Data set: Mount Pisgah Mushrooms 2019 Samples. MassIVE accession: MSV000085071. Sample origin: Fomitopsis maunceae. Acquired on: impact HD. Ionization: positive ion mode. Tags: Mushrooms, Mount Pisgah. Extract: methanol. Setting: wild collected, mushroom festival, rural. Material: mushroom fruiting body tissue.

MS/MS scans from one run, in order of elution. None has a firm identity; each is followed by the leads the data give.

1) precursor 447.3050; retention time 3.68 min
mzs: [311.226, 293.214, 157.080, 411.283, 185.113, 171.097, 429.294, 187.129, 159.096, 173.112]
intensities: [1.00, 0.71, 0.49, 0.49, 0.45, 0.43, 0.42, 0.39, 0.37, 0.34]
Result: Neutral losses: H2O to 429.294, 2 H2O to 411.283. No confident formula. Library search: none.

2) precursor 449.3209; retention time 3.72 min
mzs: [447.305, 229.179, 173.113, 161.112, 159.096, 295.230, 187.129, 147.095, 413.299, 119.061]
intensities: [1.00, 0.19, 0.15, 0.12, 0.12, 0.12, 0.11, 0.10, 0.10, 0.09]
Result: No confident formula. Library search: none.

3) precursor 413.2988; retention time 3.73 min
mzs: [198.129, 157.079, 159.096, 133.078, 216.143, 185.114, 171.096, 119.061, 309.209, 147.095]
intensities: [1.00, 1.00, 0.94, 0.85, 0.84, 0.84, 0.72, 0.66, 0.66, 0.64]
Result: Fragments with one fitting formula: 119.061 C7H7N2+. No confident formula. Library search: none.

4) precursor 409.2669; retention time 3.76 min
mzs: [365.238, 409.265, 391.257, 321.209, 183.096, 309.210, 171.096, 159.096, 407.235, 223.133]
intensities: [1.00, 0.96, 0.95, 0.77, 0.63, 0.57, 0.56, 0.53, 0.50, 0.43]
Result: Neutral losses: H2O to 391.257. No confident formula. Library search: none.

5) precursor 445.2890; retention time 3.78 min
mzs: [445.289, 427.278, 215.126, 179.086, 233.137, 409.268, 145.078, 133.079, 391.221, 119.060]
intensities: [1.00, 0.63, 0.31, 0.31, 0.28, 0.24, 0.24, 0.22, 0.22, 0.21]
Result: Neutral losses: H2O to 427.278, 2 H2O to 409.268. Fragments with one fitting formula: 119.060 C7H7N2+. No confident formula. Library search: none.

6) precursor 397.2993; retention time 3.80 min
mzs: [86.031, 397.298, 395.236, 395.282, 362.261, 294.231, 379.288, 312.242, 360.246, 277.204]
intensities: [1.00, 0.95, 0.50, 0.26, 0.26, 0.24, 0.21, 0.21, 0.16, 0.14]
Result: Neutral losses: H2O to 379.288, H2O + NH3 to 362.261. No confident formula. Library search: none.

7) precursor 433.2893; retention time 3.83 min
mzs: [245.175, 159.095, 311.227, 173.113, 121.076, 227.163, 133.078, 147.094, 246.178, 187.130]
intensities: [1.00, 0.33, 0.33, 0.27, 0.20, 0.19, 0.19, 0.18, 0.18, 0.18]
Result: Fragments with one fitting formula: 121.076 C7H9N2+. No confident formula. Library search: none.

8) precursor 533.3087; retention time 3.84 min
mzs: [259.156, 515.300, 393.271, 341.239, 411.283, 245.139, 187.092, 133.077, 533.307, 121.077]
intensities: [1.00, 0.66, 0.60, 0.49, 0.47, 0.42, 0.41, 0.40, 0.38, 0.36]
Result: No confident formula. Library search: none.

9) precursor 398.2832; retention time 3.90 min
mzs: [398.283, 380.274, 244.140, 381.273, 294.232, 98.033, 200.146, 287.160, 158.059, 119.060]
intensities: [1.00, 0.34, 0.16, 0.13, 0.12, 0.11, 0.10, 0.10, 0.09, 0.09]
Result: Fragments with one fitting formula: 119.060 C7H7N2+. No confident formula. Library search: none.

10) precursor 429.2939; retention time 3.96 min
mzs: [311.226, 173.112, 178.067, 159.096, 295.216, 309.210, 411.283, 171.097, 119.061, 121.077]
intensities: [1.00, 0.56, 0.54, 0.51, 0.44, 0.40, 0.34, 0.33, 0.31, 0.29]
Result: Neutral losses: H2O to 411.283. No confident formula. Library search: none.

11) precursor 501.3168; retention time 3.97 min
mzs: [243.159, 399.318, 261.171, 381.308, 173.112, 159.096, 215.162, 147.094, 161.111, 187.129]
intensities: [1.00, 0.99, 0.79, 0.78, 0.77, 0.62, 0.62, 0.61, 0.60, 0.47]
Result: No confident formula. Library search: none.

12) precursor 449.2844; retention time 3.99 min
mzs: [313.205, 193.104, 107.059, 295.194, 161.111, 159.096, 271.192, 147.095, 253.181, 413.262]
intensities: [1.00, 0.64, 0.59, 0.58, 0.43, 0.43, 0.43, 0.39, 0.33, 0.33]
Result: Neutral losses: 2 H2O to 413.262. No confident formula. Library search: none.

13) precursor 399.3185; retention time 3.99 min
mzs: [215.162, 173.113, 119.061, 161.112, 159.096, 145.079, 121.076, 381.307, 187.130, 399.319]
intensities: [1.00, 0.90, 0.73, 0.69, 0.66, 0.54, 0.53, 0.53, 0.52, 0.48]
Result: Neutral losses: H2O to 381.307. Fragments with one fitting formula: 121.076 C7H9N2+, 119.061 C7H7N2+. No confident formula. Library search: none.

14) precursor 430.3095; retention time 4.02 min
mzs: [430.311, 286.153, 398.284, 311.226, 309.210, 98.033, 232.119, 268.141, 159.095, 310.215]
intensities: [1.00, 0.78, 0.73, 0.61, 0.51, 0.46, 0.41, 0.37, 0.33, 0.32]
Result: No confident formula. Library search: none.

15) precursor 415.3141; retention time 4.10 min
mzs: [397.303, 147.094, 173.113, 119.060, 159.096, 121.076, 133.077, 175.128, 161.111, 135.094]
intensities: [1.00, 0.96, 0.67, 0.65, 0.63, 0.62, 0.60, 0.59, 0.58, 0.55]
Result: Neutral losses: H2O to 397.303. Fragments with one fitting formula: 121.076 C7H9N2+, 119.060 C7H7N2+. No confident formula. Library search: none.

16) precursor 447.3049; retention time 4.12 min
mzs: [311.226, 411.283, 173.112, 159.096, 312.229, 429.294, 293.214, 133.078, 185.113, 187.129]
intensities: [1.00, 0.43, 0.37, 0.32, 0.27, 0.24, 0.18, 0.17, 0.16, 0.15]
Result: Neutral losses: H2O to 429.294, 2 H2O to 411.283. No confident formula. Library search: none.

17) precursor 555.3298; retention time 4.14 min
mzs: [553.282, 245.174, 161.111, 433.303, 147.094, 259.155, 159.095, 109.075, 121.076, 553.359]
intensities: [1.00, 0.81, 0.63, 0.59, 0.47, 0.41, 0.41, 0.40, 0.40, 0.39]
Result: Fragments with one fitting formula: 121.076 C7H9N2+, 109.075 C6H9N2+. No confident formula. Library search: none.

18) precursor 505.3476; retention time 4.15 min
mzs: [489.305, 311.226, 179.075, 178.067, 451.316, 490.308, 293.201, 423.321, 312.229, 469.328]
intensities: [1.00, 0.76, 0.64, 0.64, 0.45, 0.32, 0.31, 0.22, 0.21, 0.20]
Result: Neutral losses: 3 H2O to 451.316. No confident formula. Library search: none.

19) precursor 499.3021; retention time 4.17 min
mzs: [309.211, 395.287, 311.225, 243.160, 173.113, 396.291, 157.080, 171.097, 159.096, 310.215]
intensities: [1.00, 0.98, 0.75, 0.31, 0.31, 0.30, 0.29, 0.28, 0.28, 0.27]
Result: No confident formula. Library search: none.

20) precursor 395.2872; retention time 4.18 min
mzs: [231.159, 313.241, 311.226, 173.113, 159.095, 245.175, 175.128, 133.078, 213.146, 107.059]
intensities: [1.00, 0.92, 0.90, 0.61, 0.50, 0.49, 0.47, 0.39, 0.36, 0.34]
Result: No confident formula. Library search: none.

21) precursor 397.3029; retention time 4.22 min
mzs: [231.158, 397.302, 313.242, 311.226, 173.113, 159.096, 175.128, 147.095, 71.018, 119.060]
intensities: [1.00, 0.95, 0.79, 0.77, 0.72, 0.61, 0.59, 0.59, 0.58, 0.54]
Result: Fragments with one fitting formula: 119.060 C7H7N2+. No confident formula. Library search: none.

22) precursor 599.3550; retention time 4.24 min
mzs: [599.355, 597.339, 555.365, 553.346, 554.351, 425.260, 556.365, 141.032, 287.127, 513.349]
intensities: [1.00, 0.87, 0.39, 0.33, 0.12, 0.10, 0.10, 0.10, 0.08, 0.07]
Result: Neutral losses: CO2 to 555.365, CH2O2 to 553.346. No confident formula. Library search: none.

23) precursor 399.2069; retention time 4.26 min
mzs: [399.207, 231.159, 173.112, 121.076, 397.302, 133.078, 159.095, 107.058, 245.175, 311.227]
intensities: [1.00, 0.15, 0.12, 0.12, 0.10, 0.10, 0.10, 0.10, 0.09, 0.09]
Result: Fragments with one fitting formula: 121.076 C7H9N2+. No confident formula. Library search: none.

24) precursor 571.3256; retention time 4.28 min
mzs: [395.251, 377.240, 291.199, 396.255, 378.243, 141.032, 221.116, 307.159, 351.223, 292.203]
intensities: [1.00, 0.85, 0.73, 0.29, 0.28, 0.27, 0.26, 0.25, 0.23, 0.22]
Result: No confident formula. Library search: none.

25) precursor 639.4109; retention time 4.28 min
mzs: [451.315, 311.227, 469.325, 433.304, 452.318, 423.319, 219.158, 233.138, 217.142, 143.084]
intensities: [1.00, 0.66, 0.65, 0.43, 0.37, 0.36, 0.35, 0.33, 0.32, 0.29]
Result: No confident formula. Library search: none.

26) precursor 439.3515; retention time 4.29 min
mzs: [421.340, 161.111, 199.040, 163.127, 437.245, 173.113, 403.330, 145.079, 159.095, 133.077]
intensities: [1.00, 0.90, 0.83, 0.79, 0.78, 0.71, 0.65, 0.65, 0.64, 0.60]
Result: Neutral losses: H2O to 421.340, 2 H2O to 403.330. No confident formula. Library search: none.

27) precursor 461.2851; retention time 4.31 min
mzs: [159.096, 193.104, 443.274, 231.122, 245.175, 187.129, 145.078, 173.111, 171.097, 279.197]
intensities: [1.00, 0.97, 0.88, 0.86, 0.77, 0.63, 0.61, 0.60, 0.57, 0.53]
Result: Neutral losses: H2O to 443.274. No confident formula. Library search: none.

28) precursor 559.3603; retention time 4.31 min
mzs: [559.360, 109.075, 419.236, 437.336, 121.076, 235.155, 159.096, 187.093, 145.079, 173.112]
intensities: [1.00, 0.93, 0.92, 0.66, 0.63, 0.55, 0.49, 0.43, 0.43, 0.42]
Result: Fragments with one fitting formula: 121.076 C7H9N2+, 109.075 C6H9N2+. No confident formula. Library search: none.

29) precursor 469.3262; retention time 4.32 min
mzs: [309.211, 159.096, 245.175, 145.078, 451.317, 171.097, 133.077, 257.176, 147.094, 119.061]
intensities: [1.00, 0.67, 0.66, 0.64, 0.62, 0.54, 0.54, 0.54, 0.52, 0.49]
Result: Fragments with one fitting formula: 119.061 C7H7N2+. No confident formula. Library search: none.

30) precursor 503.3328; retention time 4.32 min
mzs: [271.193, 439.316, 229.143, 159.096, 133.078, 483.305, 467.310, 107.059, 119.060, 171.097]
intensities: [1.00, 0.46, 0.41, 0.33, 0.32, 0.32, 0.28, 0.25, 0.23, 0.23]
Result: Neutral losses: 2 H2O to 467.310, CH2O2 + H2O to 439.316. Fragments with one fitting formula: 119.060 C7H7N2+. No confident formula. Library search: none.
